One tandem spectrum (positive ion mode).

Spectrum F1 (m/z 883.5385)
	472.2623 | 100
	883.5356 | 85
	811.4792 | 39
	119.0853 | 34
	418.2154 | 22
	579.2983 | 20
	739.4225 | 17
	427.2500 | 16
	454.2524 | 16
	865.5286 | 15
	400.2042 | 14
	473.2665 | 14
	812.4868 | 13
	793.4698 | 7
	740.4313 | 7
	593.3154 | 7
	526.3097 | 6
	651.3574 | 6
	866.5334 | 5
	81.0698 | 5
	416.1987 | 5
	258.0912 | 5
Precursor loses H2O to 865.5286. Small ions: 119.0853 C9H11+, 81.0698 C6H9+. Retention time: 10.4 min.

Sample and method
Organism or sample type: Alternaria
Instrument: Q Exactive
Study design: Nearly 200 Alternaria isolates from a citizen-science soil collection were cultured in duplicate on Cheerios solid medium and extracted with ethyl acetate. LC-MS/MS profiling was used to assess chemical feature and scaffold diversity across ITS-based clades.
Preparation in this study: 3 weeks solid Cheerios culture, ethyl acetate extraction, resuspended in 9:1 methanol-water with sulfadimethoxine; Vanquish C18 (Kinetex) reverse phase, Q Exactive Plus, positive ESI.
Time: 3 weeks
Method: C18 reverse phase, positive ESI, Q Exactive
Extract: ethyl acetate
Material: fungal culture extract
Title: Chemical and Genetic Fungal Diversity
Tags: LCMS, ALTERNARIA
